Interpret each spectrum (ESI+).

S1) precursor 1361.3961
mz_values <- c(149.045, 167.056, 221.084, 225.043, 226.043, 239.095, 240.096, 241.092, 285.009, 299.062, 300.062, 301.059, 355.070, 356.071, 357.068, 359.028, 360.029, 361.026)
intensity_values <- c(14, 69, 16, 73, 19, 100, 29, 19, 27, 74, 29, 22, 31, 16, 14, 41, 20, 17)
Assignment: Likely siloxane background ion. It comes off at 949 s.

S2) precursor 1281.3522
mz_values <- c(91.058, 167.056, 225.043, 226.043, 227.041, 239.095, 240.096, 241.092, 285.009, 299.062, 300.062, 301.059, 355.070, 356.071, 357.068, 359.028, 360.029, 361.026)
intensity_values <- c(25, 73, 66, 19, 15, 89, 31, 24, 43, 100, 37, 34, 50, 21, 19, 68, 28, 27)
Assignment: Likely siloxane background ion. It comes off at 922 s.

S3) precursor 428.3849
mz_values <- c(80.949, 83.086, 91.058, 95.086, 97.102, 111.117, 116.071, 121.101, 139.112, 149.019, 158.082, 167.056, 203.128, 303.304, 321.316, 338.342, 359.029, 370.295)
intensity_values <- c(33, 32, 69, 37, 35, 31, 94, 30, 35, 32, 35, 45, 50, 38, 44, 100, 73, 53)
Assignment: Fragments with one fitting formula: 121.101 C9H13+, 116.071 C5H10NO2+, 111.117 C8H15+, 97.102 C7H13+, 95.086 C7H11+, 83.086 C6H11+. Formula: undetermined. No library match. It comes off at 878 s.

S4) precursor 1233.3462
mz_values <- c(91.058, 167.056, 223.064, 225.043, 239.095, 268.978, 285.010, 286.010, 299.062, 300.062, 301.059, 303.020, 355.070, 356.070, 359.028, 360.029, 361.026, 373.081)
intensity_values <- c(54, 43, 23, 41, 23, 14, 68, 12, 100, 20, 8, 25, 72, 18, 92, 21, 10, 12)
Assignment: Likely siloxane background ion. It comes off at 900 s.

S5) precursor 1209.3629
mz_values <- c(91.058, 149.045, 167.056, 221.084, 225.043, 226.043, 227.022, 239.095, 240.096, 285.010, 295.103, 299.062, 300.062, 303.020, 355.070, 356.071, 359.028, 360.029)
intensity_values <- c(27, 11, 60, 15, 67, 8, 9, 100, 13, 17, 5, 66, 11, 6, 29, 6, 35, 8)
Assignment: Likely siloxane background ion. It comes off at 900 s.

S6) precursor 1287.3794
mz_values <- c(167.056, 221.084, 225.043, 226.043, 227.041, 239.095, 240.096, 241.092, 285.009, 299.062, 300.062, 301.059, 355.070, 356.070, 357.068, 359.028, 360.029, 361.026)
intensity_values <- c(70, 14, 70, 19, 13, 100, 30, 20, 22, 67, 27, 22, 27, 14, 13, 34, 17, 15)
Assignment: Likely siloxane background ion. It comes off at 924 s.

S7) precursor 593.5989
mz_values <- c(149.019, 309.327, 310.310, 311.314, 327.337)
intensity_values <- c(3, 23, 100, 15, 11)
annotation <- c(NA, "C20H41N2+", "C20H40NO+", NA, "C20H43N2O+")
Assignment: Likely CCCCCCCCCCCCCCCCCC(=O)NCCNC(=O)CCCCCCCCCCCCCCCCC or a close isomer (C38H76N2O2, [M+H]+). Class: Fatty Acyls. It comes off at 893 s.
Candidates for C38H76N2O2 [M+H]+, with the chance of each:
- CCCCCCCCCCCCCCCCCC(=O)NCCNC(=O)CCCCCCCCCCCCCCCCC, p=0.75
- other, p=0.25

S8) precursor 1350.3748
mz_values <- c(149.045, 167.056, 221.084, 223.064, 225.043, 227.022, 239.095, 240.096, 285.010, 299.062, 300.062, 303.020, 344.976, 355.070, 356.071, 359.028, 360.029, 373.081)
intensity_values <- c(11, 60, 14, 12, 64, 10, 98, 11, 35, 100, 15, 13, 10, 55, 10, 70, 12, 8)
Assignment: Likely siloxane background ion. It comes off at 950 s.

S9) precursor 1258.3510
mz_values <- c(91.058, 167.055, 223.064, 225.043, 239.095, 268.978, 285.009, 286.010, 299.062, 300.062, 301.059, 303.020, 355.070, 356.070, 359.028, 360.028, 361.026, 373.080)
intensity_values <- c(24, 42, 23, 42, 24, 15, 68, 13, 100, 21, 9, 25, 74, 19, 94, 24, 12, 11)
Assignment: Likely siloxane background ion. It comes off at 912 s.

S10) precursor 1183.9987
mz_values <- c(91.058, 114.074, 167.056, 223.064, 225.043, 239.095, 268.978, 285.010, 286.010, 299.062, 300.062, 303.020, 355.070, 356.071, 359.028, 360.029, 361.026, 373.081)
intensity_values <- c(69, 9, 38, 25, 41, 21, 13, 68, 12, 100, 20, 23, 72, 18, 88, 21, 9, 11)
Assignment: Likely siloxane background ion. It comes off at 881 s.

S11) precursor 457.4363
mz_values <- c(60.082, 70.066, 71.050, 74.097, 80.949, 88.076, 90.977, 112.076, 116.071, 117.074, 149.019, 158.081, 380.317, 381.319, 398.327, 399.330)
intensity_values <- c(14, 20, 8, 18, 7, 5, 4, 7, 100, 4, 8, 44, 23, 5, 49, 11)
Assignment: Fragments with one fitting formula: 116.071 C5H10NO2+, 112.076 C6H10NO+, 88.076 C4H10NO+, 74.097 C4H12N+, 71.050 C4H7O+, 70.066 C4H8N+, 60.082 C3H10N+. Possible markers: 70.066 (proline immonium). Formula: undetermined. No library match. It comes off at 868 s.

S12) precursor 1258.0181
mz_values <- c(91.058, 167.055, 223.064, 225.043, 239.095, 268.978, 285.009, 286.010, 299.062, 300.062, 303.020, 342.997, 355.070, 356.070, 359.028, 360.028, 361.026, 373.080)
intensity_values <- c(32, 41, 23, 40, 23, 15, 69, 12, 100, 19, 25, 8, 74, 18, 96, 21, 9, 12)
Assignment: Likely siloxane background ion. It comes off at 909 s.

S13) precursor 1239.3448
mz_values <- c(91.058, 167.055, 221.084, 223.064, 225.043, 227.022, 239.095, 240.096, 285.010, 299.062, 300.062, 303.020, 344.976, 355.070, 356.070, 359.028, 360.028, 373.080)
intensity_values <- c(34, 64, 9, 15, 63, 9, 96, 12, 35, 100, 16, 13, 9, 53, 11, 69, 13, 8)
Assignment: Likely siloxane background ion. It comes off at 908 s.

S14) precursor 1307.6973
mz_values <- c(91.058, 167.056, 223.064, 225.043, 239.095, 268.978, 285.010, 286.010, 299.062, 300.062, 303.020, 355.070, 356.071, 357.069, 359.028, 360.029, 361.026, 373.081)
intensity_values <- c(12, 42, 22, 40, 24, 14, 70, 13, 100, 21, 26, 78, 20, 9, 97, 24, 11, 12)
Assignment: Likely siloxane background ion. It comes off at 932 s.

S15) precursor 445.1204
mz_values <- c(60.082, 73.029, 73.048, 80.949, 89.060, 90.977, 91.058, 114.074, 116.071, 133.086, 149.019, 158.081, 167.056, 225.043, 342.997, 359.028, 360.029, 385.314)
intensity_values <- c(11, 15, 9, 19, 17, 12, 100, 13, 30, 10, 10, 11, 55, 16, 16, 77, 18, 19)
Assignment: Tentatively alacepril, CC(=O)SCC(C)C(=O)N1CCCC1C(=O)NC(Cc1ccccc1)C(=O)O or a related isomer (C20H26N2O5S, [M+K]+). It comes off at 911 s.

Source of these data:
Organism or sample type: Mus musculus
MS platform: Q Exactive Plus
Study design: Neuro-2a cells were exposed to the neonicotinoids imidacloprid and acetamiprid at two doses, alongside untreated controls. Non-targeted lipidomics and metabolomics were used to assess changes in cellular profiles.
Material: cells
Strain: Neuro-2a
Treatment: imidacloprid
Project: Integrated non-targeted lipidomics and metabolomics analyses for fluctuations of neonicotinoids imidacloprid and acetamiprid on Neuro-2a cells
Keywords: imidacloprid, acetamiprid, Neuro-2a cells, lipidomics, metabolomics
MassIVE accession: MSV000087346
